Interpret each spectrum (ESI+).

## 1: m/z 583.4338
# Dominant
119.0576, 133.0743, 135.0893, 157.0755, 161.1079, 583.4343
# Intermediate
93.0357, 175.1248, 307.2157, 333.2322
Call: By mass alone: 161.1079 C10H13N2+, 157.0755 C10H9N2+. It comes off at 8.6 min.

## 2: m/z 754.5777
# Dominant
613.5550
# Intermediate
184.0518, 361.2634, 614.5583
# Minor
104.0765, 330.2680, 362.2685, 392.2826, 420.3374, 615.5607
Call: Tentative composition C43H81NO7P+. It comes off at 8.6 min.

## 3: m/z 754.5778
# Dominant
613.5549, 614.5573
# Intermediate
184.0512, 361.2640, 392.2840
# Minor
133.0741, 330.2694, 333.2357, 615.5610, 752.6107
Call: Tentative composition C43H81NO7P+. It comes off at 8.7 min.

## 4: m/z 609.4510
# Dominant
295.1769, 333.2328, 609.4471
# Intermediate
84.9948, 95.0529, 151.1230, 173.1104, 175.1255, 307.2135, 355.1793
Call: By mass alone: 151.1230 C9H15N2+. It comes off at 8.7 min.

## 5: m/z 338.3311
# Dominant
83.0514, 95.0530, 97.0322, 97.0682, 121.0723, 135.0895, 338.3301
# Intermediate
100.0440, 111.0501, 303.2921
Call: Unknown. It comes off at 8.8 min.

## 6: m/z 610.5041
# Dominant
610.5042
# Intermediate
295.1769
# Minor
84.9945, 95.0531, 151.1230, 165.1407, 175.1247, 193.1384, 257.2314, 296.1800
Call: By mass alone: 151.1230 C9H15N2+. It comes off at 8.8 min.

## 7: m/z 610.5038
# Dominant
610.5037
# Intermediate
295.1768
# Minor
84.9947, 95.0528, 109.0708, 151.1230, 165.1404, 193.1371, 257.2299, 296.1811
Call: By mass alone: 151.1230 C9H15N2+. It comes off at 8.8 min.

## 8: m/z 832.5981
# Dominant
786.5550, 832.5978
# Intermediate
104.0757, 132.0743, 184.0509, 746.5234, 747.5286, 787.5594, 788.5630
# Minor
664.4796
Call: Mass differences fit C2H6O to 786.5550. It comes off at 8.9 min.

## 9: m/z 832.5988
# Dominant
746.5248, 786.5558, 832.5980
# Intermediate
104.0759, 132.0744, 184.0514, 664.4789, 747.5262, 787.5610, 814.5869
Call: Mass differences fit H2O to 814.5869, C2H6O to 786.5558. It comes off at 8.9 min.

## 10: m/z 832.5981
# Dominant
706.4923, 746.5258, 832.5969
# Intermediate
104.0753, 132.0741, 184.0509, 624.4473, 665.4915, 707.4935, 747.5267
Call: Unassigned. It comes off at 9.0 min.

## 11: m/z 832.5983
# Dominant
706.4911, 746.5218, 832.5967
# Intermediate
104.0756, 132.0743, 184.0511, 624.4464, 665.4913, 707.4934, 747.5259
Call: Unassigned. It comes off at 9.0 min.

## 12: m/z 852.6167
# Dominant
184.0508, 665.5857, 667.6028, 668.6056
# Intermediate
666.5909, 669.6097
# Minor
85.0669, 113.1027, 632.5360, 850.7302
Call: Fragment formulas: 667.6028 C45H79O3+, 632.5360 C36H75NO5P+. Tentative composition C48H87NO9P+. It comes off at 9.5 min.

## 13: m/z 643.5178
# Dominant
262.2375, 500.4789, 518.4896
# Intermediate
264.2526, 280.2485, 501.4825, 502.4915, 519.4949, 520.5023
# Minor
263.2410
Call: Tentative composition C36H72N2O5P+. This ion alone may not settle the call. It comes off at 9.5 min.

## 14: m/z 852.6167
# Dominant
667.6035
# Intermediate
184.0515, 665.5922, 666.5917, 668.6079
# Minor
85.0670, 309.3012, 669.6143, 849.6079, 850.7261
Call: Tentative composition C48H87NO9P+. It comes off at 9.5 min.

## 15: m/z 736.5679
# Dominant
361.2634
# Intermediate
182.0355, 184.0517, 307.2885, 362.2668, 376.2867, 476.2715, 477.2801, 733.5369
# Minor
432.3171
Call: No annotation. It comes off at 9.6 min.

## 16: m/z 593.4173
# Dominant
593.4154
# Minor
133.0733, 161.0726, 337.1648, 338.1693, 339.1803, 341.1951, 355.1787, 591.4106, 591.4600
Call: Fragments: 339.1803 C18H27O6+, 337.1648 C18H25O6+. Tentative composition C33H57N2O7+. It comes off at 9.6 min.

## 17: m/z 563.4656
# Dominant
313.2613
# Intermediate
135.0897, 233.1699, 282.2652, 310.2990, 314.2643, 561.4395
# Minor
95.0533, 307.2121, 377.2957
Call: Unassigned. It comes off at 9.6 min.

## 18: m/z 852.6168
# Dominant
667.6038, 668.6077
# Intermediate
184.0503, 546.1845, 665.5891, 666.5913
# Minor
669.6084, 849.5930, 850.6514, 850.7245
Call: Peaks explained: 667.6038 C45H79O3+, 665.5891 C45H77O3+. Tentative composition C48H87NO9P+. It comes off at 9.6 min.

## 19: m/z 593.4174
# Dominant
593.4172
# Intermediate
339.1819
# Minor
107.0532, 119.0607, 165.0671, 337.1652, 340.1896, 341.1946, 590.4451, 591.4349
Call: By mass alone: 119.0607 C7H7N2+. It comes off at 9.7 min.

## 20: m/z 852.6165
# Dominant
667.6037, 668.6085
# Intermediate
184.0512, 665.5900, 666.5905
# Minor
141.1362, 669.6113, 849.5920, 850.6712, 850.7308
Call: Fragments: 668.6085 C41H83NO3P+, 667.6037 C45H79O3+. Tentative composition C48H87NO9P+. It comes off at 9.7 min.

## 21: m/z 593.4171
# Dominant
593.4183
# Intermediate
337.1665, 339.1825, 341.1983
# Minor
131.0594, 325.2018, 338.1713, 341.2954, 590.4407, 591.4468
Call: Unassigned. It comes off at 9.9 min.

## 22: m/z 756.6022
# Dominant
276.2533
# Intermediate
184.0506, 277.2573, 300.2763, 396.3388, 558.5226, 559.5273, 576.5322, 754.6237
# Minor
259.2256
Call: Tentative composition C43H82NO9+. This scan alone may not settle the call. It comes off at 9.9 min.

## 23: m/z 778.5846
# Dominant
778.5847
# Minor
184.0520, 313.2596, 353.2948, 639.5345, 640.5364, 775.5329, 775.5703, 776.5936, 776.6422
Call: Tentative composition C43H81NNaO9+. This ion alone may not settle the call. It comes off at 9.9 min.

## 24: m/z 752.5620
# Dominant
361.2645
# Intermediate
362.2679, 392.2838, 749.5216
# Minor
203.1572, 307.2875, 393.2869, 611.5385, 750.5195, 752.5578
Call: A weak lead: PE O-38:5, C43H78NO7P, [M+H]+. This scan alone may not settle the call. It comes off at 10.1 min.

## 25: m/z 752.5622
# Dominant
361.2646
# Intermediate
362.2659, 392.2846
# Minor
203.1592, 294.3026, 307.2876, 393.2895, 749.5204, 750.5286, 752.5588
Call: A weak lead: PE O-38:5, C43H78NO7P, [M+H]+. This scan alone may not settle the call. It comes off at 10.1 min.

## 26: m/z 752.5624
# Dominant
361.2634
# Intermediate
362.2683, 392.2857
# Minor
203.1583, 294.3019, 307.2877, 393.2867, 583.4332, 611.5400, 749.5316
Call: Tentative composition C43H79NO7P+. This scan alone may not settle the call. It comes off at 10.1 min.

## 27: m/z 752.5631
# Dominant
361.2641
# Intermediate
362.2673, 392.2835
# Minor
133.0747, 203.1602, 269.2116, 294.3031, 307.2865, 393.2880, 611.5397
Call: A weak lead: PE O-38:5, C43H78NO7P, [M+H]+. This scan alone may not settle the call. It comes off at 10.2 min.

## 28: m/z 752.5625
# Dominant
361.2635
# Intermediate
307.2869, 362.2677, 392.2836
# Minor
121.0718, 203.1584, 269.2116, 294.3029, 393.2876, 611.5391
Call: Tentative composition C43H79NO7P+. This scan alone may not settle the call. It comes off at 10.2 min.

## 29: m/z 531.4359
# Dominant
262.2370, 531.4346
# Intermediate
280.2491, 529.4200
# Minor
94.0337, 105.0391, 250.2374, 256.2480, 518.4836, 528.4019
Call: Candidate ion formulas, none certain: C29H59N2O6+ (35% of fragment height). It comes off at 10.2 min.

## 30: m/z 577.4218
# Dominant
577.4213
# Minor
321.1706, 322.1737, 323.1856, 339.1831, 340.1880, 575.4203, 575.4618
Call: Candidate ion formulas, none certain: C33H57N2O6+ (52% of fragment height). It comes off at 10.3 min.

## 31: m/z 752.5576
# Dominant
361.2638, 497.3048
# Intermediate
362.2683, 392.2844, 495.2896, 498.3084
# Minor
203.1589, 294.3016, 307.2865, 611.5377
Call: Tentative composition C43H79NO7P+. This scan alone may not settle the call. It comes off at 10.3 min.

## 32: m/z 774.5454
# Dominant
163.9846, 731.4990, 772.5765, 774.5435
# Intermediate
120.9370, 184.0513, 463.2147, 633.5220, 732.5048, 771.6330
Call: Tentative composition C43H78NNaO7P+. This ion alone may not settle the call. It comes off at 10.3 min.

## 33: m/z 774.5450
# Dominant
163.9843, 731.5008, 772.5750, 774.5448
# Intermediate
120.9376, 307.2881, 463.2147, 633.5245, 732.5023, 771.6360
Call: Tentative composition C43H78NNaO7P+. This ion alone may not settle the call. It comes off at 10.4 min.

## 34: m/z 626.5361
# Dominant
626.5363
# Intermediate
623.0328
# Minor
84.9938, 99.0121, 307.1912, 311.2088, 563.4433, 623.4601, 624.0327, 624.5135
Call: Not annotated. It comes off at 10.4 min.

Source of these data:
Organism or sample type: Sarcophyton glaucum
MS platform: maXis
Sample: extract: dichloromethane-methanol (1:1); genotype: clade D; latitude and longitude as deposited: 7.27 N, 134.53 E; method: C18 reverse phase, ESI positive, maXis; material: soft coral tissue, dried
Title: Sarcophyton coral samples from Palau
